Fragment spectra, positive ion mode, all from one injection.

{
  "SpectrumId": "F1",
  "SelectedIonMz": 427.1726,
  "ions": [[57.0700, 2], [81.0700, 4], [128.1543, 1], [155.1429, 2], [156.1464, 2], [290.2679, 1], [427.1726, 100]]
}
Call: Best ion formula, uncertain: C22H28NaO7+. This ion alone may not settle the call. Confidence 0.71. Eluted at 1221 s. CE 23.
Peak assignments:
57.0700 C4H9+
81.0700 C6H9+
155.1429 C10H19O+
427.1726 C22H28NaO7+ (precursor)

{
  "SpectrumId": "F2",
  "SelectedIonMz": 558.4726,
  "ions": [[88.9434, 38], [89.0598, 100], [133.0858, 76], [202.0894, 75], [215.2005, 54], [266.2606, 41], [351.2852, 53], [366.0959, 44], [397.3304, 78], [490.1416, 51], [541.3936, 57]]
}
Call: Best ion formula, uncertain: C32H64NO6+. Eluted at 1221 s. CE 23.
Peak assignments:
215.2005 C13H27O2+
397.3304 C24H45O4+

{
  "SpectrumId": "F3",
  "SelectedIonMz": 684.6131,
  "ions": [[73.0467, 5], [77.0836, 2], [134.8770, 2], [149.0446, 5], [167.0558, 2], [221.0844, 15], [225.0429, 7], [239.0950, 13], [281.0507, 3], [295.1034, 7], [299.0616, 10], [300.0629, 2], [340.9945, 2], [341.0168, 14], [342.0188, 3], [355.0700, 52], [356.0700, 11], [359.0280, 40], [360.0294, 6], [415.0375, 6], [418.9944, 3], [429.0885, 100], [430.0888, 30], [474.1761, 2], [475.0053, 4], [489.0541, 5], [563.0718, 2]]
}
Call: Likely siloxane background ion. Confidence 0.95. The spectrum may be mixed. Eluted at 1221 s. CE 23.

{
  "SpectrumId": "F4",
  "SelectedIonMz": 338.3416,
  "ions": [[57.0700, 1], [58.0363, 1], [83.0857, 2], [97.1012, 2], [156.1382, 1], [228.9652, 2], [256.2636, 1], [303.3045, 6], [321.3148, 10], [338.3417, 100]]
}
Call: A weak lead: FA 22:1 amide, C22H43NO, [M+H]+. Confidence 0.69. Eluted at 1222 s. CE 23.
Peak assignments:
57.0700 C4H9+
83.0857 C6H11+
97.1012 C7H13+
156.1382 C9H18NO+
256.2636 C16H34NO+ loss of C6H10
303.3045 C22H39+ loss of H2O + NH3
321.3148 C22H41O+ loss of NH3
338.3417 C22H44NO+ (precursor)

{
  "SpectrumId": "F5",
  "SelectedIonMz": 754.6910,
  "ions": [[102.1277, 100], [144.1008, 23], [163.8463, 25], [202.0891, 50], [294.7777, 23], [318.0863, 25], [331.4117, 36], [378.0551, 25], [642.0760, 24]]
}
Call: Best ion formula, uncertain: C46H92NO6+. Eluted at 1222 s. CE 23.

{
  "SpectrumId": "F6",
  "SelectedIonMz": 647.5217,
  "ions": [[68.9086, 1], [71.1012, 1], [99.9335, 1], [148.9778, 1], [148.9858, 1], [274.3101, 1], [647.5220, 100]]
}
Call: Ion formula C38H72NaO6+; adduct and structure open. This ion alone may not settle the call. Eluted at 1219 s. CE 23.

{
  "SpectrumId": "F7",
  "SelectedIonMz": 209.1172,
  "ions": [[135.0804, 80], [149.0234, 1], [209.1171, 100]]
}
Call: C12H17O3+; most likely C12H16O3 as [M+H]+. No structure assigned. Confidence 0.78. Eluted at 1219 s. CE 23.
Peak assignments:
135.0804 C9H11O+ loss of C3H6O2
209.1171 C12H17O3+ (precursor)

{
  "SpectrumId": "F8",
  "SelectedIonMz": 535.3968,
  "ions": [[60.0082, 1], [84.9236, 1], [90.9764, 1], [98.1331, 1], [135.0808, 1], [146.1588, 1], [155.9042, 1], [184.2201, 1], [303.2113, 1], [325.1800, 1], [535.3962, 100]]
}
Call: Best ion formula, uncertain: C30H56NaO6+. This ion alone may not settle the call. Eluted at 1218 s. CE 23.

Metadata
Species: Homo sapiens
Instrument: Thermo Orbitrap Exploris 240
Time: 24 hours post infection
Treatment: mock infection
Material: cultured fibroblast cells
Strain: HFF-hTERT fibroblasts
Run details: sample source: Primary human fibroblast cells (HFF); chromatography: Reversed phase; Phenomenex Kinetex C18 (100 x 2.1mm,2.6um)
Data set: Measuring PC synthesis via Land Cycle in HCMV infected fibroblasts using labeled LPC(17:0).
